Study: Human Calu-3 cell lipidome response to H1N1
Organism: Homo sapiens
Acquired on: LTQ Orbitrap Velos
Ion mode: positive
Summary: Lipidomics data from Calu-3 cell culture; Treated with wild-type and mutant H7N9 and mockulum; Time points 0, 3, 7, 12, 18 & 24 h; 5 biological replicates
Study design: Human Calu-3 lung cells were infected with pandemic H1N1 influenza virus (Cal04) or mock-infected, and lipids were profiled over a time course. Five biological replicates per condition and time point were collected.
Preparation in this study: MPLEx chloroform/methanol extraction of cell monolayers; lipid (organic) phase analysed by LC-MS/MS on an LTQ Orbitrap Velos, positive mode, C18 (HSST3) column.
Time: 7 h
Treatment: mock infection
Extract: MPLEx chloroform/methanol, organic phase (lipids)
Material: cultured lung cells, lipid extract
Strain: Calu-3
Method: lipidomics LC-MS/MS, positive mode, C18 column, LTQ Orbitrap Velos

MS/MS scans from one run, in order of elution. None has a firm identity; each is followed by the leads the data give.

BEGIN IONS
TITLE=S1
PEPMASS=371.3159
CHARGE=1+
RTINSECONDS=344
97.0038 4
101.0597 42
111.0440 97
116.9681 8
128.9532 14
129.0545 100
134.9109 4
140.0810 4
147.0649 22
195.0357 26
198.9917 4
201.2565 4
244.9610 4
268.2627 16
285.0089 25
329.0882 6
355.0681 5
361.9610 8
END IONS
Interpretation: [M+H]+ of C22H42O4; a weak lead is Di(2-ethylhexyl) adipate, CCCCC(CC)COC(=O)CCCCC(=O)OCC(CC)CCCC or something close to it. Likely class: Fatty Acyls.
Peak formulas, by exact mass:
- m/z 101.0597 C5H9O2+
- m/z 111.0440 C6H7O2+
- m/z 129.0545 C6H9O3+
- m/z 147.0649 C6H11O4+
Candidates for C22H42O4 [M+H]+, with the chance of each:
- 0.37 Di(2-ethylhexyl) adipate, CCCCC(CC)COC(=O)CCCCC(=O)OCC(CC)CCCC
- 0.05 Dioctyl adipate, CCCCCCCCOC(=O)CCCCC(=O)OCCCCCCCC
- 0.58 something else

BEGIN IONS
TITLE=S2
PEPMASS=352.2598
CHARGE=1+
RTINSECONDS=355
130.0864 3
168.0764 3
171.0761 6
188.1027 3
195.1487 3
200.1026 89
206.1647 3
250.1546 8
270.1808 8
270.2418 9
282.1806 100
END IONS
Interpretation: Best ion formula, uncertain: C19H34N3O3+.
Peak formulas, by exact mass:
- m/z 171.0761 C7H11N2O3+
- m/z 200.1026 C8H14N3O3+
- m/z 250.1546 C13H20N3O2+
- m/z 270.1808 C13H24N3O3+ loss of C6H10
- m/z 270.2418 C16H32NO2+ loss of C3H2N2O
- m/z 282.1806 C14H24N3O3+ loss of C5H10

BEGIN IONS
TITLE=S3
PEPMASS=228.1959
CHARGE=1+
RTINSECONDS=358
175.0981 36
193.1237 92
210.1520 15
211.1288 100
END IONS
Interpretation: Best ion formula, uncertain: C13H26NO2+. This scan alone may not settle the call. Much of the strong signal is not assigned to this ion.

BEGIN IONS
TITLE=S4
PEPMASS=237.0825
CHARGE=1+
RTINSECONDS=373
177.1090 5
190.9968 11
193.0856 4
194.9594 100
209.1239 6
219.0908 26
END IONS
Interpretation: Reads as calcium adduct ion (CaC8H21O3S+). This scan alone may not settle the call.

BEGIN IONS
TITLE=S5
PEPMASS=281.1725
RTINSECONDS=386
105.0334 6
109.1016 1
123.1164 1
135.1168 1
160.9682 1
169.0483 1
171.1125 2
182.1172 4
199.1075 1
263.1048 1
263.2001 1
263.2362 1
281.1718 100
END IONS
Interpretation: By mass alone: 123.1164 C9H15+, 109.1016 C8H13+.

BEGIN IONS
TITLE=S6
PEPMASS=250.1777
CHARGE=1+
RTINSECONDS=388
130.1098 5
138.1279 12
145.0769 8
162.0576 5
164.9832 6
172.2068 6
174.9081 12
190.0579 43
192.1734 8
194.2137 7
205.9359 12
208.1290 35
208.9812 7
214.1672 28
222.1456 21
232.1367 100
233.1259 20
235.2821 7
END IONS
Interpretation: The ion is C13H25NNaO2+. This ion alone may not settle the call. Much of the strong signal is not assigned to this ion.

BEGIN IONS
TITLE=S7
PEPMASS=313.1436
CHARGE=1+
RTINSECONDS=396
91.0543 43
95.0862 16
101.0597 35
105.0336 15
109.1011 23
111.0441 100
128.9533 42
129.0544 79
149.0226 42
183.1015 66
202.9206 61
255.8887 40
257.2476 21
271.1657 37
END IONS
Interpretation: C19H21O4+; most likely C19H20O4 as [M+H]+. No structure assigned. This scan alone may not settle the call.
Peak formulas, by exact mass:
- m/z 91.0543 C7H7+
- m/z 95.0862 C7H11+
- m/z 101.0597 C5H9O2+
- m/z 105.0336 C7H5O+
- m/z 109.1011 C8H13+
- m/z 111.0441 C6H7O2+
- m/z 129.0544 C6H9O3+
- m/z 149.0226 C8H5O3+
- m/z 183.1015 C10H15O3+

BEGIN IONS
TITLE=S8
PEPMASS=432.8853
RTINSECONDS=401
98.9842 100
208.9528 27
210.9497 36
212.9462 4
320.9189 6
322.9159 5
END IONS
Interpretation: Likely inorganic or metal-containing ion.

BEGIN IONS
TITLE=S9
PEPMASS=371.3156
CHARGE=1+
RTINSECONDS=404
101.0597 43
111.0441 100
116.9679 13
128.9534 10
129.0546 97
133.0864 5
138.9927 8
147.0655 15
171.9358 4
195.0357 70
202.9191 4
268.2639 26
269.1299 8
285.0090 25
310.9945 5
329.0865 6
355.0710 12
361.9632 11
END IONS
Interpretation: [M+H]+ of C22H42O4; a weak lead is Di(2-ethylhexyl) adipate, CCCCC(CC)COC(=O)CCCCC(=O)OCC(CC)CCCC or something close to it. Likely class: Fatty Acyls.
Peak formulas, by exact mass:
- m/z 101.0597 C5H9O2+
- m/z 111.0441 C6H7O2+
- m/z 129.0546 C6H9O3+
- m/z 147.0655 C6H11O4+
Candidates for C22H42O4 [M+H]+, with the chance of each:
- 0.38 Di(2-ethylhexyl) adipate, CCCCC(CC)COC(=O)CCCCC(=O)OCC(CC)CCCC
- 0.05 Dioctyl adipate, CCCCCCCCOC(=O)CCCCC(=O)OCCCCCCCC
- 0.57 something else

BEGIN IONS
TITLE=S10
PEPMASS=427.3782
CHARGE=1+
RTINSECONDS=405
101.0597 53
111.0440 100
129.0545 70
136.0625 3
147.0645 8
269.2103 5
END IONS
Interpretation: C26H51O4+; most likely C26H50O4 as [M+H]+. No structure assigned. Likely class: Fatty Acyls.
Peak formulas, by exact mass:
- m/z 101.0597 C5H9O2+
- m/z 111.0440 C6H7O2+
- m/z 129.0545 C6H9O3+
- m/z 147.0645 C6H11O4+
- m/z 269.2103 C16H29O3+
Candidates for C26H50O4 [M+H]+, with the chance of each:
- 0.21 bis(8-methylnonyl) hexanedioate, CC(C)CCCCCCCOC(=O)CCCCC(=O)OCCCCCCCC(C)C
- 0.08 didecyl hexanedioate, CCCCCCCCCCOC(=O)CCCCC(=O)OCCCCCCCCCC
- 0.03 bis(5-methyl-2-propan-2-ylhexyl) hexanedioate, CC(C)CCC(COC(=O)CCCCC(=O)OCC(CCC(C)C)C(C)C)C(C)C
- 0.68 something else

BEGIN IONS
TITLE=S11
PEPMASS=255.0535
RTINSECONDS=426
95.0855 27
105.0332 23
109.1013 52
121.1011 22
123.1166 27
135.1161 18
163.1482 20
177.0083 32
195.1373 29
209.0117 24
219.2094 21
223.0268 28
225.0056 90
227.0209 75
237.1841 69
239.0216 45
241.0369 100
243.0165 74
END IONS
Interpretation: Mass differences fit C2H4 to 227.0209, CH4O to 223.0268, C2H6O to 209.0117. By mass alone: 95.0855 C7H11+. Ranked ion formulas (unconfirmed): C8H15O7S+ (score 0.27, explains 51%).

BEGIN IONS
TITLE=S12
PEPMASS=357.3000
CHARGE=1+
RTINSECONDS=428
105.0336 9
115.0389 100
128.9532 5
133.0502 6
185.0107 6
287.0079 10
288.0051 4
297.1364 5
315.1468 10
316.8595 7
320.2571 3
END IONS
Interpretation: Best ion formula, uncertain: C21H41O4+. This scan alone may not settle the call.
Peak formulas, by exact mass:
- m/z 105.0336 C7H5O+
- m/z 115.0389 C5H7O3+
- m/z 133.0502 C5H9O4+

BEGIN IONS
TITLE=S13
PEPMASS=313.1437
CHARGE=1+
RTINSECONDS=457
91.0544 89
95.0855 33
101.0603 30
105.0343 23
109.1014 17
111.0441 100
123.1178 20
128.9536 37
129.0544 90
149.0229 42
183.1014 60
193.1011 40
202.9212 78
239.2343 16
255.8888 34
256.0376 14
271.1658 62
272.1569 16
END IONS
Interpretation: C19H21O4+; most likely C19H20O4 as [M+H]+. No structure assigned.
Peak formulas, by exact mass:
- m/z 91.0544 C7H7+
- m/z 95.0855 C7H11+
- m/z 101.0603 C5H9O2+
- m/z 105.0343 C7H5O+
- m/z 109.1014 C8H13+
- m/z 111.0441 C6H7O2+
- m/z 129.0544 C6H9O3+
- m/z 149.0229 C8H5O3+
- m/z 183.1014 C10H15O3+
- m/z 193.1011 C15H13+

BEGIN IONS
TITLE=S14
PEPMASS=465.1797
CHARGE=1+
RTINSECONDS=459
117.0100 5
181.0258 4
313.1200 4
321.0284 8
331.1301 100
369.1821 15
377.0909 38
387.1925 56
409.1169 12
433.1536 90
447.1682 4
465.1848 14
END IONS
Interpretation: Mass differences fit CH4O to 433.1536, C4H8 to 409.1169. Ranked ion formulas (unconfirmed): C20H35O8P2+ (score 0.59, explains 100%). The first would be C20H34O8P2 as [M+H]+. Assuming C20H35O8P2+: assigned ions: 447.1682 C20H33O7P2+, 433.1536 C19H31O7P2+, 409.1169 C16H27O8P2+, 377.0909 C15H23O7P2+, 369.1821 C19H30O5P+, 321.0284 C11H15O7P2+, 313.1200 C15H22O5P+, 181.0258 C5H10O5P+.

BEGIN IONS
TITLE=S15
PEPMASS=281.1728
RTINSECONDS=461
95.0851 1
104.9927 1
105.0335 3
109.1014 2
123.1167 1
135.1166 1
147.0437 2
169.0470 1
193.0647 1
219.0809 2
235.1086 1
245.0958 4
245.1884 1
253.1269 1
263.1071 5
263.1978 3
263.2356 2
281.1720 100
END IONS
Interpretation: Best ion formula, uncertain: C14H26NaO4+. This spectrum alone may not be enough to confirm it.

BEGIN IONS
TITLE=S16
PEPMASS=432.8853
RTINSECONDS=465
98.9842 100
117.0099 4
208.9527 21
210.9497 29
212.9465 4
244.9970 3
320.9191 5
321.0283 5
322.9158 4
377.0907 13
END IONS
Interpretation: Likely inorganic or metal-containing ion.

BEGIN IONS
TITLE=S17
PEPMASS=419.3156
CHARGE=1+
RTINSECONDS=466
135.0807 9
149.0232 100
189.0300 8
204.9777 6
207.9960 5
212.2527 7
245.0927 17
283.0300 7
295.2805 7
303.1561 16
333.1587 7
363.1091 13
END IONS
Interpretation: Best ion formula, uncertain: C26H43O4+.
Peak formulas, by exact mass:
- m/z 135.0807 C9H11O+
- m/z 149.0232 C8H5O3+

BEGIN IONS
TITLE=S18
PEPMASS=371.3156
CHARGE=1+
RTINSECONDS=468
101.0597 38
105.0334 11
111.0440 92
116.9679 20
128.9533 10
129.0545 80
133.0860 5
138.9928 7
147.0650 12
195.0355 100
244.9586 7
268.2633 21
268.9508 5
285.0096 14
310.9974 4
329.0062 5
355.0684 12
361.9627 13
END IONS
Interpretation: The ion is C22H43O4+. Likely class: Fatty Acyls.
Peak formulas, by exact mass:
- m/z 101.0597 C5H9O2+
- m/z 105.0334 C7H5O+
- m/z 111.0440 C6H7O2+
- m/z 129.0545 C6H9O3+
- m/z 147.0650 C6H11O4+

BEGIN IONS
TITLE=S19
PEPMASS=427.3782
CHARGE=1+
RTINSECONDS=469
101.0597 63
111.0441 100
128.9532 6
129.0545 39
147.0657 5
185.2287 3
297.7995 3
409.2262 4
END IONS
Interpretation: C26H51O4+; most likely C26H50O4 as [M+H]+. No structure assigned. Likely class: Fatty Acyls.
Peak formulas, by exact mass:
- m/z 101.0597 C5H9O2+
- m/z 111.0441 C6H7O2+
- m/z 129.0545 C6H9O3+
- m/z 147.0657 C6H11O4+
Candidates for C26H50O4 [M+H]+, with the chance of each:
- 0.21 bis(8-methylnonyl) hexanedioate, CC(C)CCCCCCCOC(=O)CCCCC(=O)OCCCCCCCC(C)C
- 0.08 didecyl hexanedioate, CCCCCCCCCCOC(=O)CCCCC(=O)OCCCCCCCCCC
- 0.03 bis(5-methyl-2-propan-2-ylhexyl) hexanedioate, CC(C)CCC(COC(=O)CCCCC(=O)OCC(CCC(C)C)C(C)C)C(C)C
- 0.68 something else

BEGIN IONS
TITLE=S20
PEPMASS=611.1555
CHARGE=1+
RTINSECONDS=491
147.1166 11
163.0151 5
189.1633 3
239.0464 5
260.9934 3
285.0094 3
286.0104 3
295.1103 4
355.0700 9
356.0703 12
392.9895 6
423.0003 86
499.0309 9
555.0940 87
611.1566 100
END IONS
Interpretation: Mass differences fit C4H8 to 555.0940. By mass alone: 147.1166 C11H15+.

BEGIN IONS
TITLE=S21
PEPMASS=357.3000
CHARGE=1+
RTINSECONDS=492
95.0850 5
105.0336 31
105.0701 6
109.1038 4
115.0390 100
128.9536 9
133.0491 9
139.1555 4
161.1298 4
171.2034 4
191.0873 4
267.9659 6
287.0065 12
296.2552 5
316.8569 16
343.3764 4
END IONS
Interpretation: C21H41O4+; most likely C21H40O4 as [M+H]+. No structure assigned. Likely class: Fatty Acyls. This scan alone may not settle the call.
Peak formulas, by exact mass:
- m/z 95.0850 C7H11+
- m/z 105.0336 C7H5O+
- m/z 105.0701 C8H9+
- m/z 115.0390 C5H7O3+
- m/z 133.0491 C5H9O4+

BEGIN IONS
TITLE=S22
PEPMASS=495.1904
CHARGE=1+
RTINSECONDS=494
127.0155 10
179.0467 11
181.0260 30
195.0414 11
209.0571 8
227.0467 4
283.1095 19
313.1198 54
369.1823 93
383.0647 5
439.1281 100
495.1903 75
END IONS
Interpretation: Mass differences fit C4H8 to 439.1281. Ranked ion formulas (unconfirmed): C21H37O9P2+ (score 0.76, explains 100%). The first would be C21H36O9P2 as [M+H]+. Assuming C21H37O9P2+: peaks explained: 439.1281 C17H29O9P2+, 383.0647 C13H21O9P2+, 369.1823 C19H30O5P+, 313.1198 C15H22O5P+, 283.1095 C14H20O4P+, 227.0467 C10H12O4P+, 209.0571 C7H14O5P+, 195.0414 C6H12O5P+, 181.0260 C5H10O5P+, 179.0467 C6H12O4P+, 127.0155 C2H8O4P+.

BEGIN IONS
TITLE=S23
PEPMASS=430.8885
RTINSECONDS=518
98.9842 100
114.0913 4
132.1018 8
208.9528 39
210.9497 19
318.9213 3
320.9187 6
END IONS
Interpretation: Likely inorganic or metal-containing ion.

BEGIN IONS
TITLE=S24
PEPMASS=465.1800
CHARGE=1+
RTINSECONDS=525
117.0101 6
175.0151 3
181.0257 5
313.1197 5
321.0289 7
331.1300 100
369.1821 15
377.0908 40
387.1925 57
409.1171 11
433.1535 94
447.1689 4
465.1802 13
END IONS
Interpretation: Mass differences fit CH4O to 433.1535, C4H8 to 409.1171. Ranked ion formulas (unconfirmed): C20H35O8P2+ (score 0.59, explains 100%). The first would be C20H34O8P2 as [M+H]+. Assuming C20H35O8P2+: assigned ions: 447.1689 C20H33O7P2+, 433.1535 C19H31O7P2+, 409.1171 C16H27O8P2+, 377.0908 C15H23O7P2+, 369.1821 C19H30O5P+, 321.0289 C11H15O7P2+, 313.1197 C15H22O5P+, 181.0257 C5H10O5P+.

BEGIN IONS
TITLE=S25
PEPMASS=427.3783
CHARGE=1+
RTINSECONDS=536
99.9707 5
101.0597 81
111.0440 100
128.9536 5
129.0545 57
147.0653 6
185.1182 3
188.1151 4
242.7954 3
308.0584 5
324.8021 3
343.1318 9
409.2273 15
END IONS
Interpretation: C26H51O4+; most likely C26H50O4 as [M+H]+. No structure assigned. Likely class: Fatty Acyls.
Peak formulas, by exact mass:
- m/z 101.0597 C5H9O2+
- m/z 111.0440 C6H7O2+
- m/z 129.0545 C6H9O3+
- m/z 147.0653 C6H11O4+
Candidates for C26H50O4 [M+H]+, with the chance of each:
- 0.21 bis(8-methylnonyl) hexanedioate, CC(C)CCCCCCCOC(=O)CCCCC(=O)OCCCCCCCC(C)C
- 0.08 didecyl hexanedioate, CCCCCCCCCCOC(=O)CCCCC(=O)OCCCCCCCCCC
- 0.03 bis(5-methyl-2-propan-2-ylhexyl) hexanedioate, CC(C)CCC(COC(=O)CCCCC(=O)OCC(CCC(C)C)C(C)C)C(C)C
- 0.68 something else
